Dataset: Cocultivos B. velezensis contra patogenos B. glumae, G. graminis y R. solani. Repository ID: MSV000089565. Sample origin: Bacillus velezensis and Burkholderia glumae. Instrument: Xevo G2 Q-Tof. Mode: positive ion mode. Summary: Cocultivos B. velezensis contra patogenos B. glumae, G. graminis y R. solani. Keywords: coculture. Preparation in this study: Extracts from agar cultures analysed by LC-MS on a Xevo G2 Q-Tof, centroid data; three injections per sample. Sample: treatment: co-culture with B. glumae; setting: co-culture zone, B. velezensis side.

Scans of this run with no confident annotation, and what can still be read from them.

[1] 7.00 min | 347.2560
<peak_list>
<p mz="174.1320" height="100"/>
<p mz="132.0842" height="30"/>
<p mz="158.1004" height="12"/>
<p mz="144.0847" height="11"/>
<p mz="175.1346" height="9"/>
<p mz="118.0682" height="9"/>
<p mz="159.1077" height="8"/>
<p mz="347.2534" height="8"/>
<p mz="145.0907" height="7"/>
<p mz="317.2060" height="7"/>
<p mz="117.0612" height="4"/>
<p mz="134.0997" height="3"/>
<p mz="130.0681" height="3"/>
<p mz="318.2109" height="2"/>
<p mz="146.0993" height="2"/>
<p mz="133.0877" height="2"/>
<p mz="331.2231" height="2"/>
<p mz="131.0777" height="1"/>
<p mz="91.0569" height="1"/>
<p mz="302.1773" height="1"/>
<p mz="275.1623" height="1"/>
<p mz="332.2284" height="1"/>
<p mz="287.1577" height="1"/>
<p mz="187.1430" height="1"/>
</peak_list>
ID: The ion at 174.1320 would be the monomer if this is a proton-bound dimer. Candidate ion formulas, none certain: C21H35N2S+, score 0.10.

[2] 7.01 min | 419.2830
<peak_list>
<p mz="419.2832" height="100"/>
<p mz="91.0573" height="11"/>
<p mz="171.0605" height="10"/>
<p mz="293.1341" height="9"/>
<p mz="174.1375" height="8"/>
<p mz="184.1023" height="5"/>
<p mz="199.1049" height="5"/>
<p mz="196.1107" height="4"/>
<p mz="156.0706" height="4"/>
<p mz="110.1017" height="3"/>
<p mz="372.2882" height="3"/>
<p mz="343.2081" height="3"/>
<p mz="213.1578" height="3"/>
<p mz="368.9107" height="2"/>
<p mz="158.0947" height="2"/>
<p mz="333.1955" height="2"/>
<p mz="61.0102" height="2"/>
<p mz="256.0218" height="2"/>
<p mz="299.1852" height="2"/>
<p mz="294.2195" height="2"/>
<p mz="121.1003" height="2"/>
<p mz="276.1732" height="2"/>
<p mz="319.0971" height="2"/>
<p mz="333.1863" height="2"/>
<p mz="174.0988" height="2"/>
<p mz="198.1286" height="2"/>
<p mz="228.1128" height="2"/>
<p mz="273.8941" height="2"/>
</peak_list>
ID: Ion formula probably C25H39O5+. A better scan would help confirm this.

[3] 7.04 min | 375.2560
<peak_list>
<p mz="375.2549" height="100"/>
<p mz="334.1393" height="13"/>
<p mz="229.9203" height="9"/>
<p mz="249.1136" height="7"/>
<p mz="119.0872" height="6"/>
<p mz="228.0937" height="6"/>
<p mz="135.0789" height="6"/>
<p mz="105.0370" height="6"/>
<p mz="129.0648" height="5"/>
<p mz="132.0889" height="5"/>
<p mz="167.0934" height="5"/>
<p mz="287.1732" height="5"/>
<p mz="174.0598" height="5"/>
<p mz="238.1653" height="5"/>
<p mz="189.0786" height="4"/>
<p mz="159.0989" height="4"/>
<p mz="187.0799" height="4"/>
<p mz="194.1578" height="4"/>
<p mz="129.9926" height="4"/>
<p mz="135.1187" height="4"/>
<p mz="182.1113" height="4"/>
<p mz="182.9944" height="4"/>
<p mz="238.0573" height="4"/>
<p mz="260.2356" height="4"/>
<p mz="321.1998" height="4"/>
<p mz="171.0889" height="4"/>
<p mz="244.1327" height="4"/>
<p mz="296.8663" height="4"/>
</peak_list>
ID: Ion formula probably C23H35O4+. A better scan would help confirm this.

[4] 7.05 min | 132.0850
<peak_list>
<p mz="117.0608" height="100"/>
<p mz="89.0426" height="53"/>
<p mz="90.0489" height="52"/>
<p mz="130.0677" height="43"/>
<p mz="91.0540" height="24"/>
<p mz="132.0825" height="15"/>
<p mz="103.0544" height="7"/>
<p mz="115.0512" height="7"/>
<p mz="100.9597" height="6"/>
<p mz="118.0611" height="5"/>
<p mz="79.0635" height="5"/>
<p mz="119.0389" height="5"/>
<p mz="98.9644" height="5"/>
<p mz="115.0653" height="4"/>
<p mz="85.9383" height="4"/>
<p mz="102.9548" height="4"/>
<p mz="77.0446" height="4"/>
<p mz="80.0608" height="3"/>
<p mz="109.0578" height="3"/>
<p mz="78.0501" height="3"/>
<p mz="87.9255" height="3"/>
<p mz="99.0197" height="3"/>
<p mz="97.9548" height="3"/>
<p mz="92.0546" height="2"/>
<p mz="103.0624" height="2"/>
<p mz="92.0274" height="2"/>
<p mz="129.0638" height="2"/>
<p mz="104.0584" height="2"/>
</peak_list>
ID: Unknown.

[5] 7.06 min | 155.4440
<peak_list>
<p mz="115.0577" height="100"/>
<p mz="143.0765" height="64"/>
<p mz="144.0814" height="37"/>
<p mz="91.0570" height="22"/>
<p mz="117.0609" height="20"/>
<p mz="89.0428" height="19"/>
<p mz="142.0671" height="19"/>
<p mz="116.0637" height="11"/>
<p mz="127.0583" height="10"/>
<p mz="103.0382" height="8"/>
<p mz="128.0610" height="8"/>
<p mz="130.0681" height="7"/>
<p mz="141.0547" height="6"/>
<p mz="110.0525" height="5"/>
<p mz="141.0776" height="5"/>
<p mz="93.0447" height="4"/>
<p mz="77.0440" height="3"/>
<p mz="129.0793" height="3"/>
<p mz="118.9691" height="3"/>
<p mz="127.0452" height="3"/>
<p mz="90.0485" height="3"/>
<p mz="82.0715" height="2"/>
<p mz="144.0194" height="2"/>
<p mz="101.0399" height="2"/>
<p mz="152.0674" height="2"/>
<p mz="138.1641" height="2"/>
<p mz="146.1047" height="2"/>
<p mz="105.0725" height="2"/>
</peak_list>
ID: Unknown.

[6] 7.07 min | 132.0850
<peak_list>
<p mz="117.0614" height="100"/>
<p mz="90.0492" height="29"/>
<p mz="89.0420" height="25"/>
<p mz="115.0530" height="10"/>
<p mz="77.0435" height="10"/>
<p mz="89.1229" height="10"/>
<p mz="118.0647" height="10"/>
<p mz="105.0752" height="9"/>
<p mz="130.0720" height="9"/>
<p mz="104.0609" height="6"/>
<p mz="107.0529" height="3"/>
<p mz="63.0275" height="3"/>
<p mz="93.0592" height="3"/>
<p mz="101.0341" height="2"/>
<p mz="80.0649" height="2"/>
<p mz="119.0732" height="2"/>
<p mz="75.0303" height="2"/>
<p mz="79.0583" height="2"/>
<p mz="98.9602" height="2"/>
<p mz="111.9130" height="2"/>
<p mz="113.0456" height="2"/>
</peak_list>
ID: Candidate ion formulas, none certain: C6H14NS+, score 0.13.

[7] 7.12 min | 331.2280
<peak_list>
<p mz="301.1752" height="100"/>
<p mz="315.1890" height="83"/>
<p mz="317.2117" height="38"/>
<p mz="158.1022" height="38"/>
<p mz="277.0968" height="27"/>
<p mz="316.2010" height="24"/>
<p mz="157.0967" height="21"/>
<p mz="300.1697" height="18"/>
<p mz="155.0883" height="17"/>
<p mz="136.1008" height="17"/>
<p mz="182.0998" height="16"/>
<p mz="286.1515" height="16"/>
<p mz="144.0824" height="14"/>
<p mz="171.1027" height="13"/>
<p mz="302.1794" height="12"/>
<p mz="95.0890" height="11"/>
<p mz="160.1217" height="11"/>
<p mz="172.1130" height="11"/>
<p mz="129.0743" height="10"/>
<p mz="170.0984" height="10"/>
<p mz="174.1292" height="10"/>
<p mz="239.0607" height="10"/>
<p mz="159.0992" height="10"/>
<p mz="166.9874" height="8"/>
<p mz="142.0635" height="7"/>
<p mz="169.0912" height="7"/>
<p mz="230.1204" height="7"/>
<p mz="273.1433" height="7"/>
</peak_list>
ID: Low-mass fragments fit 171.1027 C9H15O3+.

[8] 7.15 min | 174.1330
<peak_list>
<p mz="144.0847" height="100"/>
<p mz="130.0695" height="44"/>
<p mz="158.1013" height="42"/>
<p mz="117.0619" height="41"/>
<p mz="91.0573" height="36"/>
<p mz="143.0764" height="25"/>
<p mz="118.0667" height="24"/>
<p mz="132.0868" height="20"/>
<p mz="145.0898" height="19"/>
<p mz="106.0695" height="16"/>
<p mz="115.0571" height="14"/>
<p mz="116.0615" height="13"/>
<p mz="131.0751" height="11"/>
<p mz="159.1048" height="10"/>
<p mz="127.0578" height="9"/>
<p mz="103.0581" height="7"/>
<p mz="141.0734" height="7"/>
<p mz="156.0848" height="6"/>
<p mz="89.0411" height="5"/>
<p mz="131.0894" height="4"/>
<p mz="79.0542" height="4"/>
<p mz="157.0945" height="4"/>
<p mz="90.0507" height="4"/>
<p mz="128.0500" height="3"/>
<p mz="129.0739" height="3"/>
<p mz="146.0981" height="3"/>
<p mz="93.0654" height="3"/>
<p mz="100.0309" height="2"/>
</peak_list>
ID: Candidate ion formulas, none certain: C9H20NS+, score 0.32. Losses from the precursor: C5H8 to 106.0695.

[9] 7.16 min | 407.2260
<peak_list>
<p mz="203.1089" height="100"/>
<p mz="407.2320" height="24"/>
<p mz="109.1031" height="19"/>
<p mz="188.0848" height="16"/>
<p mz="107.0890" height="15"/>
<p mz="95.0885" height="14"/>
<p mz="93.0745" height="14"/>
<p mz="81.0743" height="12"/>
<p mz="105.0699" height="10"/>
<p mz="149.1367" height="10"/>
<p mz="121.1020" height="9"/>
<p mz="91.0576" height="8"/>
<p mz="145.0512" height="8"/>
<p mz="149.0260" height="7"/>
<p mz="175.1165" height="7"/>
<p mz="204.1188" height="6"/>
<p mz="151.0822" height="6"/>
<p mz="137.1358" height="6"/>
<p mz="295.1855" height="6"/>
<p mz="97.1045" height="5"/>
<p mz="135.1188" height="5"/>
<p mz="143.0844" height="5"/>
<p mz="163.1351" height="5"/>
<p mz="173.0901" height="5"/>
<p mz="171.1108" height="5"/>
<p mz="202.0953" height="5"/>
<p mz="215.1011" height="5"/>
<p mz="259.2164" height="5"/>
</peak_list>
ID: Ion formula probably C26H31O4+. Confidence 0.68.
Fragment ions: 105.0699 C8H9+; 121.1020 C9H13+; 145.0512 C6H9O4+; 188.0848 C12H12O2+•; 203.1089 C13H15O2+

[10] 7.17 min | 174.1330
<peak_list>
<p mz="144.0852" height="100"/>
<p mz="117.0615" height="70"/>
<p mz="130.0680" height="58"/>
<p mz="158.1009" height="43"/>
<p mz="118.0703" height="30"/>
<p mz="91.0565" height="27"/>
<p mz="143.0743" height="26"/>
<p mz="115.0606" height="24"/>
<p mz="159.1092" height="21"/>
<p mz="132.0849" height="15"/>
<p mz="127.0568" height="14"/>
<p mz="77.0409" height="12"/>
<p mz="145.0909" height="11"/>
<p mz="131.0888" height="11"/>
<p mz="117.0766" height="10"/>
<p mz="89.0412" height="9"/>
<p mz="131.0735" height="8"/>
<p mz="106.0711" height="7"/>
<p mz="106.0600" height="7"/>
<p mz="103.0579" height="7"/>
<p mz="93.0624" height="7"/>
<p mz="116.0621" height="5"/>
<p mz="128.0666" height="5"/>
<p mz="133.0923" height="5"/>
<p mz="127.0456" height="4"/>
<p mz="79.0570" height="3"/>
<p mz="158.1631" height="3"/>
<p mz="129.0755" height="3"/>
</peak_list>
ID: Losses from the precursor: C3H6 to 132.0849, C4H8 to 118.0703.

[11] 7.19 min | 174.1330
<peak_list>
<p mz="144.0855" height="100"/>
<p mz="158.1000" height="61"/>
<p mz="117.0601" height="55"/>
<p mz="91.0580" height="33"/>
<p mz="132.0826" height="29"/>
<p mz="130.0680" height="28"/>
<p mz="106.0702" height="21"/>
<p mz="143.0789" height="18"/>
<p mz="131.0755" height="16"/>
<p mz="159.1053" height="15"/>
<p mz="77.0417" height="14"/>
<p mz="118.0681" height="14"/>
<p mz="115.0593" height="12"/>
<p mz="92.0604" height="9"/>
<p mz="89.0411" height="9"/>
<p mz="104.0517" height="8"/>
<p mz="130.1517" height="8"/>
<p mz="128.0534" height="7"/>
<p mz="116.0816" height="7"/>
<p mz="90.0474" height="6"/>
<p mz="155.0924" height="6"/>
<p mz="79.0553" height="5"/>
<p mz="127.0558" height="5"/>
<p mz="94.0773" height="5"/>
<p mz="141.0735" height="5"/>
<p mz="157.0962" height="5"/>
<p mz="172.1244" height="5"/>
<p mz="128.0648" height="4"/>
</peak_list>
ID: Losses from the precursor: C3H9N to 115.0593, C5H8 to 106.0702.

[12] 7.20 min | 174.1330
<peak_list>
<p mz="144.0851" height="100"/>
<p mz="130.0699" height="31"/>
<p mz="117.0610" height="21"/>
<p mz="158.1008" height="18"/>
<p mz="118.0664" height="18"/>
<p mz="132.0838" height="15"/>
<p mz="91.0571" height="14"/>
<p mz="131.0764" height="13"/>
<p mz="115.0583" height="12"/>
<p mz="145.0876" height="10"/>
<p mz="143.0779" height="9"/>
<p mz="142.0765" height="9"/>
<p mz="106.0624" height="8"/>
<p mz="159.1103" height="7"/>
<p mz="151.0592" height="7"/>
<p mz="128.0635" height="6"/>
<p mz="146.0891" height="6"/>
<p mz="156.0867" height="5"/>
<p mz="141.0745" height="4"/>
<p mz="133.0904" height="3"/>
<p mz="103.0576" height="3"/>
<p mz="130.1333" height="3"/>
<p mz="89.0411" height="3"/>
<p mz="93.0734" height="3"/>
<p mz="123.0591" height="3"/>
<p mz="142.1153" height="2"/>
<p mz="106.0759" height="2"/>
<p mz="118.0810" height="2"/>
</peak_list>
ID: Candidate ion formulas, none certain: C9H20NS+, score 0.38. Losses from the precursor: C3H9N to 115.0583.

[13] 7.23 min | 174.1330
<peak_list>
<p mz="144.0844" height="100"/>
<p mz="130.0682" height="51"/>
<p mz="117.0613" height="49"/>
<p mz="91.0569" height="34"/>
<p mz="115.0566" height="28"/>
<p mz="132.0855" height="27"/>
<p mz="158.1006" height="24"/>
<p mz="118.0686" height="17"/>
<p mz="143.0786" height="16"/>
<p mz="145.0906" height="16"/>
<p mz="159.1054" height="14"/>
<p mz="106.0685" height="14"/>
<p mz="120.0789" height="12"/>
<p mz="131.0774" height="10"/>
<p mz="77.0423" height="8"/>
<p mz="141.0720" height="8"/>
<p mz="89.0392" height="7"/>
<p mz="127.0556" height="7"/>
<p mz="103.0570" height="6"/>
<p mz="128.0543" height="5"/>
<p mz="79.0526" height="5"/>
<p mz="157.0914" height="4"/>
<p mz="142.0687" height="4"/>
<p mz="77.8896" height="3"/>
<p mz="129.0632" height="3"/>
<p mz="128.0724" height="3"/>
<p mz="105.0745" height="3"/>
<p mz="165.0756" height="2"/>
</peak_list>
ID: Losses from the precursor: C3H6 to 132.0855, C4H8 to 118.0686.

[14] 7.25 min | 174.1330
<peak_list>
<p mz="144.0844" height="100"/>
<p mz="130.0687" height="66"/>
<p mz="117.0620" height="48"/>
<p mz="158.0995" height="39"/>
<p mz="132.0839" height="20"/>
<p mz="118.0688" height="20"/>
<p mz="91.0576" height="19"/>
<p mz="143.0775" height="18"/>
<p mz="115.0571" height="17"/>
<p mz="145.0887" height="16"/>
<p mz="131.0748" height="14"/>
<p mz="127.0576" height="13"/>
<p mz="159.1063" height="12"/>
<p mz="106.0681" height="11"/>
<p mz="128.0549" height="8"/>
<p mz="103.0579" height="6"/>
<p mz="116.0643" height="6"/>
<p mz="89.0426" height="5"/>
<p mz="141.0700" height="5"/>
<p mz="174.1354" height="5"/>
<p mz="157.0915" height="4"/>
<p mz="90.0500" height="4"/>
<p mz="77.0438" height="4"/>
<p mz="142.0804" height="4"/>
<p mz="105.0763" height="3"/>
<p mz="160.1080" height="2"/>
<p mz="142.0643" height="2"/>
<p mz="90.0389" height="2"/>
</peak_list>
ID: Ion formula probably C9H20NS+. The call may need more than this one scan. Confidence 0.73.
Fragment ions: 89.0426 C4H9S+ (loss of C5H11N); 91.0576 C4H11S+ (loss of C5H9N); 103.0579 C5H11S+ (loss of C4H9N); 118.0688 C5H12NS+ (loss of C4H8); 130.0687 C6H12NS+ (loss of C3H8); 144.0844 C7H14NS+ (loss of C2H6)

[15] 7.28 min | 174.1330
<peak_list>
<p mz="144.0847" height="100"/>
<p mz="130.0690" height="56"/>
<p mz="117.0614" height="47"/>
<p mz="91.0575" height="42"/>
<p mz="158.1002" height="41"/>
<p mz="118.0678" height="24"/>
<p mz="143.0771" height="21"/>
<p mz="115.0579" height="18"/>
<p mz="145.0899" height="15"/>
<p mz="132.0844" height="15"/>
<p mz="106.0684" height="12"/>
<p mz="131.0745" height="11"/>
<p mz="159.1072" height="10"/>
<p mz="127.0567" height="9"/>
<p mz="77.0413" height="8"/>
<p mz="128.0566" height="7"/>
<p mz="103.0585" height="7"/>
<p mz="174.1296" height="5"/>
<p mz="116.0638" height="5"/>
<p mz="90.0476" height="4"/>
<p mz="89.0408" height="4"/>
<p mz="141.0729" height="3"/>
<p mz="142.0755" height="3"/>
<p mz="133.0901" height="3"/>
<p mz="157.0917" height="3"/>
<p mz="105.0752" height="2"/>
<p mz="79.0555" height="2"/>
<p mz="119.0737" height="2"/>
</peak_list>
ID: Candidate ion formulas, none certain: C9H20NS+, score 0.48. Losses from the precursor: C3H9N to 115.0579.

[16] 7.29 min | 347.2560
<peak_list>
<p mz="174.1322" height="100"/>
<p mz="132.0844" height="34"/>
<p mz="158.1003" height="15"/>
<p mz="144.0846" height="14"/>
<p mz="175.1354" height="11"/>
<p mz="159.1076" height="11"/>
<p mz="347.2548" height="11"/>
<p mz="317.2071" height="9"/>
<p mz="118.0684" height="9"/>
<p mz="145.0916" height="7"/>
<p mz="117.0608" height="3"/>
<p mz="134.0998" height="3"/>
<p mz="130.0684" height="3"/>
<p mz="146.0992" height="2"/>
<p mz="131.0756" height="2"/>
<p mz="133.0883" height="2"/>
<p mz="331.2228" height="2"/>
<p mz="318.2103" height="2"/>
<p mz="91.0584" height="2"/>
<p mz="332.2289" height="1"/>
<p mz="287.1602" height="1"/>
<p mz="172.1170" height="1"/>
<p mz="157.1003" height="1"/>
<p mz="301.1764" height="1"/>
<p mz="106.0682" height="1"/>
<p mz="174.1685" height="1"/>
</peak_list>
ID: The ion at 174.1322 would be the monomer if this is a proton-bound dimer. Candidate ion formulas, none certain: C21H35N2S+, score 0.09.

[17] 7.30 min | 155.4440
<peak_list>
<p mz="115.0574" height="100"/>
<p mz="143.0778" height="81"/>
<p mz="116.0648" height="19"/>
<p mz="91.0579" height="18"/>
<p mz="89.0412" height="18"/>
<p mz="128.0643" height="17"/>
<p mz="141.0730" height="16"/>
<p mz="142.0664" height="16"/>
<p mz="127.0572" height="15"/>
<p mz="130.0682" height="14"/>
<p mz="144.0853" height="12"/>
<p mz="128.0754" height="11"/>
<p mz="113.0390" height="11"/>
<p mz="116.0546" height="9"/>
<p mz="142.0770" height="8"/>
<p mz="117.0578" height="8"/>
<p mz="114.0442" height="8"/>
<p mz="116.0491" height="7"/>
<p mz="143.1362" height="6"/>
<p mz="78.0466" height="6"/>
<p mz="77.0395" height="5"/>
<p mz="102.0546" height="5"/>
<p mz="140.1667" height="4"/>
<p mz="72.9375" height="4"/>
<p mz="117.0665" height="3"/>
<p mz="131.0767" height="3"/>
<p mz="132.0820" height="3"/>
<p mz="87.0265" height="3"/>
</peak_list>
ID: No annotation.

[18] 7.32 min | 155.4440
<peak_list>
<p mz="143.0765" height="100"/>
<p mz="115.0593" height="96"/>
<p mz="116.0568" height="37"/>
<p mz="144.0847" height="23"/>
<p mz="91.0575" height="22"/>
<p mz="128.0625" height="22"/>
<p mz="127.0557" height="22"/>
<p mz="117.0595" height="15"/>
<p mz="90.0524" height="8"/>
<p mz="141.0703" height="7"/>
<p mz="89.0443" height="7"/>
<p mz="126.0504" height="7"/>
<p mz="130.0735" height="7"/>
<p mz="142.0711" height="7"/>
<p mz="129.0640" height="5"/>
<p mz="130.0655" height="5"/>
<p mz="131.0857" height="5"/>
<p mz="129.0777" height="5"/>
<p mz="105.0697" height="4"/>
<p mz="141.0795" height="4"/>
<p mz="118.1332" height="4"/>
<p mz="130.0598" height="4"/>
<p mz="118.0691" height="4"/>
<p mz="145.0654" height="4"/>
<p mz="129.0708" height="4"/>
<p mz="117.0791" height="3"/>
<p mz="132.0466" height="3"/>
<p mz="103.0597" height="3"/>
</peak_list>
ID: Not annotated.

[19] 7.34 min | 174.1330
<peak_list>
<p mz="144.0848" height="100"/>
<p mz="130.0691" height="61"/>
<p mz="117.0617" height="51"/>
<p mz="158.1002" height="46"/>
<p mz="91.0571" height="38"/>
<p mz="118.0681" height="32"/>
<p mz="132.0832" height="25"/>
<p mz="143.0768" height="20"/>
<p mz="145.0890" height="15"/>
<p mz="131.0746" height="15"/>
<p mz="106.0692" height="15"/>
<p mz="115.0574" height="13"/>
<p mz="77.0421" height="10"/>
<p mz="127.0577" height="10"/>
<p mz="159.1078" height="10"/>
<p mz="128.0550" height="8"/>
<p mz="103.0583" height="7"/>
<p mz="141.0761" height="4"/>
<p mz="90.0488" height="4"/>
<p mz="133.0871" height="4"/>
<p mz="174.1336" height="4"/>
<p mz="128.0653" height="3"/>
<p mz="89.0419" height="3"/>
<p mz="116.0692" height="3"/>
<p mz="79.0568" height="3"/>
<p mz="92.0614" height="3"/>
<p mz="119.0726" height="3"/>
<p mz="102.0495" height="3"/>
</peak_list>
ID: Candidate ion formulas, none certain: C9H20NS+, score 0.47. Losses from the precursor: C5H8 to 106.0692.
